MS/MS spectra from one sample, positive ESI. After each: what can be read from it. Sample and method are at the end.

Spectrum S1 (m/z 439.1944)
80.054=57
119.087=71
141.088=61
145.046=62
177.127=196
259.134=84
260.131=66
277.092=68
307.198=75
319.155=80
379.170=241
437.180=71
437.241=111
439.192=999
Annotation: The ion is C20H32NaO9+. This scan alone may not settle the call. tR 3.0 min.

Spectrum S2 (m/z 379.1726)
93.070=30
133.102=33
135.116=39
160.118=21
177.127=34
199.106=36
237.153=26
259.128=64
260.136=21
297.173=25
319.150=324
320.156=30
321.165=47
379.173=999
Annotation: Ion formula probably C18H28NaO7+. tR 3.0 min.
Peak formulas, by exact mass: 379.173: C18H28NaO7+ (precursor); 321.165: C16H26NaO5+; 319.150: C16H24NaO5+; 259.128: C14H20NaO3+; 177.127: C12H17O+; 135.116: C10H15+; 93.070: C7H9+

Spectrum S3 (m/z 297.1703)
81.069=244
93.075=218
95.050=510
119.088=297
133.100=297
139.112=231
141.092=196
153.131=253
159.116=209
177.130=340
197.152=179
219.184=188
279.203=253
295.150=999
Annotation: Ion formula probably C16H25O5+. This scan alone may not settle the call. Some main peaks are unassigned, so the spectrum may be mixed. tR 3.0 min.

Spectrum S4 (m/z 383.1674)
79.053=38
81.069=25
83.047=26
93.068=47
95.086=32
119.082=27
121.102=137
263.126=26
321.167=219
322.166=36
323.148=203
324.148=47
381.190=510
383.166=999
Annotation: C17H28NaO8+; most likely C17H28O8 as [M+Na]+. No structure assigned. Class: Carboxylic acids and derivatives. tR 3.1 min.
Peak formulas, by exact mass: 383.166: C17H28NaO8+ (precursor); 323.148: C17H23O6+; 321.167: C16H26NaO5+; 121.102: C9H13+; 95.086: C7H11+; 83.047: C3H8NaO+; 81.069: C6H9+; 79.053: C6H7+
Structure candidates for C17H28O8 [M+Na]+, most likely first: 4,6,8-triacetyloxynonan-2-yl acetate, CC(=O)OC(C)CC(CC(CC(C)OC(C)=O)OC(C)=O)OC(C)=O 0.25; [5-acetyloxy-3,3-bis(2-acetyloxyethyl)pentyl] acetate, CC(=O)OCCC(CCOC(C)=O)(CCOC(C)=O)CCOC(C)=O 0.23; [(2R,3R,4R,5S)-3,4,5-triacetyloxynonan-2-yl] acetate, CCCCC(OC(C)=O)C(OC(C)=O)C(OC(C)=O)C(C)OC(C)=O 0.08; something else 0.44

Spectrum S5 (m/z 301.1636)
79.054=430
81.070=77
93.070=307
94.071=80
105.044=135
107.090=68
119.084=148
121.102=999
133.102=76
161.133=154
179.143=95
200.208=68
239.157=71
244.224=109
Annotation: The ion is C15H25O6+. This scan alone may not settle the call. tR 3.1 min.

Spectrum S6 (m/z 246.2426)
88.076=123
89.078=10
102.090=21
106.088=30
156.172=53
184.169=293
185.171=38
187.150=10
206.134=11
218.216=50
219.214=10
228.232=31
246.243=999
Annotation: C14H32NO2+; most likely C14H31NO2 as [M+H]+. No structure assigned. This scan alone may not settle the call. tR 3.1 min.
Peak formulas, by exact mass: 246.243: C14H32NO2+ (precursor); 228.232: C14H30NO+; 184.169: C11H22NO+; 88.076: C4H10NO+
Structure candidates, most likely first: 2-[decyl(2-hydroxyethyl)amino]ethanol, CCCCCCCCCCN(CCO)CCO as [M+H]+ 0.31; Myristic acid, CCCCCCCCCCCCCC(=O)O as [M+NH4]+ 0.09; something else 0.60

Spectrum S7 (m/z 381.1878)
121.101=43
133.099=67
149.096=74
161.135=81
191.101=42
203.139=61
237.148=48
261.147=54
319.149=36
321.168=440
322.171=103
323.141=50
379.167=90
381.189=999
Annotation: Ion formula probably C18H30NaO7+. tR 3.1 min.
Peak formulas, by exact mass: 381.189: C18H30NaO7+ (precursor); 321.168: C18H25O5+; 319.149: C16H24NaO5+; 261.147: C16H21O3+; 237.148: C14H21O3+; 203.139: C12H20NaO+; 149.096: C10H13O+; 121.101: C9H13+

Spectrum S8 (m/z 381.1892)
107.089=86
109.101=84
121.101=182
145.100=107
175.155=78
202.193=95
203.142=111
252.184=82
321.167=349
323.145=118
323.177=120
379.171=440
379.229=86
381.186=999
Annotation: The ion is C18H30NaO7+. This scan alone may not settle the call. tR 3.1 min.

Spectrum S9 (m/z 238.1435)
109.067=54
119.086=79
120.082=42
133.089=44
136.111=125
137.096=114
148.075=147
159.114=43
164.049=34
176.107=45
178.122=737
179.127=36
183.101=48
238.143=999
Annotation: C13H20NO3+; most likely C13H19NO3 as [M+H]+. No structure assigned. tR 3.1 min.
Peak formulas, by exact mass: 238.143: C13H20NO3+ (precursor); 183.101: C10H15O3+; 178.122: C11H16NO+; 176.107: C11H14NO+; 148.075: C9H10NO+; 137.096: C9H13O+; 136.111: C9H14N+; 119.086: C9H11+

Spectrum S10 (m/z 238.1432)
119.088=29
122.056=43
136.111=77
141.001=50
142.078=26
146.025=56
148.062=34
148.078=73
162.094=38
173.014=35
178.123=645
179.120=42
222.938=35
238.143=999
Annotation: The ion is C13H20NO3+. This scan alone may not settle the call. tR 3.2 min.

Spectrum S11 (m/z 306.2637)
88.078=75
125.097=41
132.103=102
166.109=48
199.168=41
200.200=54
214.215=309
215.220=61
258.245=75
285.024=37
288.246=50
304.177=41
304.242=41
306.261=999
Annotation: Ion formula probably C16H36NO4+. This scan alone may not settle the call. tR 3.2 min.

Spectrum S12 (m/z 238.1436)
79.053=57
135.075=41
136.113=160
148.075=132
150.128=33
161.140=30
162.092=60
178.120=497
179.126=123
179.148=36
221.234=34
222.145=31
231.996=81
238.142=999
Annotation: The ion is C13H20NO3+. This scan alone may not settle the call. tR 3.2 min.

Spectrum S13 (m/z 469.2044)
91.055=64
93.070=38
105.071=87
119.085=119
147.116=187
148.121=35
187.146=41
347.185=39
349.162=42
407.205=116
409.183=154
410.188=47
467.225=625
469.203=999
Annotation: Precursor loses C2H4O2 to 409.183. Small ions: 147.116 C11H15+, 119.085 C9H11+, 93.070 C7H9+, 91.055 C7H7+. tR 3.2 min.

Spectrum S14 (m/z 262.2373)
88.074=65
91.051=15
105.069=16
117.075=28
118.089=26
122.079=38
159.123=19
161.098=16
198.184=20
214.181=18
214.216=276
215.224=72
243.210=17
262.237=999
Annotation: Ion formula probably C14H32NO3+. This scan alone may not settle the call. tR 3.2 min.
Peak formulas, by exact mass: 262.237: C14H32NO3+ (precursor); 214.216: C13H28NO+; 198.184: C12H24NO+; 105.069: C8H9+

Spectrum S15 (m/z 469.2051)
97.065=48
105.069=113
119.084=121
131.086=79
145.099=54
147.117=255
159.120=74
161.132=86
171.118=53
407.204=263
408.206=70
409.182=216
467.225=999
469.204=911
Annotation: Ion formula probably C21H34NaO10+. This ion alone may not settle the call. tR 3.2 min.

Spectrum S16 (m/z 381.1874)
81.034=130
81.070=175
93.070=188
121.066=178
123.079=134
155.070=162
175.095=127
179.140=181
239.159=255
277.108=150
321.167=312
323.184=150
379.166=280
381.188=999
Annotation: Ion formula probably C18H30NaO7+. This scan alone may not settle the call. tR 3.2 min.

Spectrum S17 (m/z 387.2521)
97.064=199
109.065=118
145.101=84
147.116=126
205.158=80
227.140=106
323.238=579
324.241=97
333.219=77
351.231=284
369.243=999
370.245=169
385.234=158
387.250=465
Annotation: [M+H]+ of C24H34O4; a weak lead is 3,12-Dioxochol-4-en-24-oic Acid, CC(CCC(=O)O)C1CCC2C3CCC4=CC(=O)CCC4(C)C3CC(=O)C12C or something close to it. Class: Steroids and steroid derivatives. tR 3.3 min.
Peak formulas, by exact mass: 387.250: C24H35O4+ (precursor); 369.243: C24H33O3+; 351.231: C24H31O2+; 333.219: C24H29O+; 205.158: C14H21O+; 147.116: C11H15+; 145.101: C11H13+; 109.065: C7H9O+; 97.064: C6H9O+
Structure candidates for C24H34O4 [M+H]+, most likely first: 3,12-Dioxochol-4-en-24-oic Acid, CC(CCC(=O)O)C1CCC2C3CCC4=CC(=O)CCC4(C)C3CC(=O)C12C 0.40; CC12CCC(=O)C=C1CCC1C2CCC2(C)C1C1CCC1C2(O)CCC(=O)O 0.03; something else 0.57

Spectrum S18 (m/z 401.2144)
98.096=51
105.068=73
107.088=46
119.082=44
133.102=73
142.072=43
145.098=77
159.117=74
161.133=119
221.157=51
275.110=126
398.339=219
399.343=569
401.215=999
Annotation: The ion is C18H34NaO8+. This scan alone may not settle the call. tR 3.3 min.

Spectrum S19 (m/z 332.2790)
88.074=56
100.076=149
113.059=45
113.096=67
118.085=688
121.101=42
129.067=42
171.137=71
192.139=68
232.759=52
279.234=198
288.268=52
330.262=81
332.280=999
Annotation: Ion formula probably C18H38NO4+. tR 3.3 min.
Peak formulas, by exact mass: 332.280: C18H38NO4+ (precursor); 171.137: C10H19O2+; 121.101: C9H13+; 118.085: C5H12NO2+; 113.096: C7H13O+; 113.059: C6H9O2+; 100.076: C5H10NO+

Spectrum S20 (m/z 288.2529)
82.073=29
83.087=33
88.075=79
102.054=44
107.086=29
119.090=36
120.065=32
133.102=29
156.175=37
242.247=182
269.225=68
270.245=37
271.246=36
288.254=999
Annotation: The ion is C16H34NO3+. tR 3.4 min.

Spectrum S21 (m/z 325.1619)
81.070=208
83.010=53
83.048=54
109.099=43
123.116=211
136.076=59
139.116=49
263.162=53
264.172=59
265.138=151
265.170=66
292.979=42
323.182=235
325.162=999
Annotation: Ion formula probably C15H26NaO6+. tR 3.4 min.

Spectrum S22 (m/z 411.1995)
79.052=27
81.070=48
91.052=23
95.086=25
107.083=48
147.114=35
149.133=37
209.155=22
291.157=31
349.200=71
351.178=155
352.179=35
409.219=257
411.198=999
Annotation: Ion formula probably C19H32NaO8+. tR 3.4 min.
Peak formulas, by exact mass: 411.198: C19H32NaO8+ (precursor); 149.133: C11H17+; 95.086: C7H11+; 81.070: C6H9+

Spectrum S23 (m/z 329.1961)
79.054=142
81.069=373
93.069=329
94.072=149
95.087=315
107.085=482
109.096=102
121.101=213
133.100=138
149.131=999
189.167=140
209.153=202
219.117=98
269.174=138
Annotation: C17H29O6+; most likely C17H28O6 as [M+H]+. No structure assigned. Class: Carboxylic acids and derivatives. This scan alone may not settle the call. tR 3.4 min.
Peak formulas, by exact mass: 269.174: C15H25O4+; 209.153: C13H21O2+; 133.100: C10H13+; 121.101: C9H13+; 107.085: C8H11+; 93.069: C7H9+; 81.069: C6H9+; 79.054: C6H7+

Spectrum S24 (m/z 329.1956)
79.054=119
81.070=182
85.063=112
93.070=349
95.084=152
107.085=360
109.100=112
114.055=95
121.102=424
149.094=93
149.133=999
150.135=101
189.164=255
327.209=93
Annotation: C17H29O6+; most likely C17H28O6 as [M+H]+. No structure assigned. Class: Carboxylic acids and derivatives. This scan alone may not settle the call. tR 3.4 min.
Peak formulas, by exact mass: 149.133: C11H17+; 109.100: C8H13+; 107.085: C8H11+; 93.070: C7H9+; 81.070: C6H9+; 79.054: C6H7+

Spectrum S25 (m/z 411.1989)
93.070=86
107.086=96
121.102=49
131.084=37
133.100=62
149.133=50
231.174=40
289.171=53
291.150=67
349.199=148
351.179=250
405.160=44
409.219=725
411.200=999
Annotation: C19H32NaO8+; most likely C19H32O8 as [M+Na]+. No structure assigned. tR 3.4 min.

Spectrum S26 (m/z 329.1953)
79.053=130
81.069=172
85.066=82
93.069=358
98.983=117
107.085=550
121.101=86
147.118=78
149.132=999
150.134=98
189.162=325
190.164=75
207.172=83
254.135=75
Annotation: C17H29O6+; most likely C17H28O6 as [M+H]+. No structure assigned. Class: Carboxylic acids and derivatives. tR 3.4 min.
Peak formulas, by exact mass: 149.132: C11H17+; 121.101: C9H13+; 107.085: C8H11+; 93.069: C7H9+; 81.069: C6H9+; 79.053: C6H7+

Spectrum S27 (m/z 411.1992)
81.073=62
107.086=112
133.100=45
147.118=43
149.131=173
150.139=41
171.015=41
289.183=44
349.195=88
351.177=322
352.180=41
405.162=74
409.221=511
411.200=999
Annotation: C19H32NaO8+; most likely C19H32O8 as [M+Na]+. No structure assigned. tR 3.4 min.

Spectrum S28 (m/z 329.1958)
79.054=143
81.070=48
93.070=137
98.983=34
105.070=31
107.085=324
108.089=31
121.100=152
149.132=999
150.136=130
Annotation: C17H29O6+; most likely C17H28O6 as [M+H]+. No structure assigned. Class: Carboxylic acids and derivatives. tR 3.5 min.
Peak formulas, by exact mass: 149.132: C11H17+; 121.100: C9H13+; 107.085: C8H11+; 93.070: C7H9+; 81.070: C6H9+; 79.054: C6H7+

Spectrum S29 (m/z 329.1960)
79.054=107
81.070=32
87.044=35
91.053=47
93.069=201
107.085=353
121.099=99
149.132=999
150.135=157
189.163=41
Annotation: C17H29O6+; most likely C17H28O6 as [M+H]+. No structure assigned. Class: Carboxylic acids and derivatives. tR 3.5 min.
Peak formulas, by exact mass: 189.163: C14H21+; 149.132: C11H17+; 107.085: C8H11+; 93.069: C7H9+; 79.054: C6H7+

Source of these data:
Organism: Homo sapiens
MS platform: maXis
Method: maXis QTOF LC-MS
Dataset: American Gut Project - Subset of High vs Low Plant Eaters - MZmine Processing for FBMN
Tags: Metabolomics, Feature Based Molecular Networking
MassIVE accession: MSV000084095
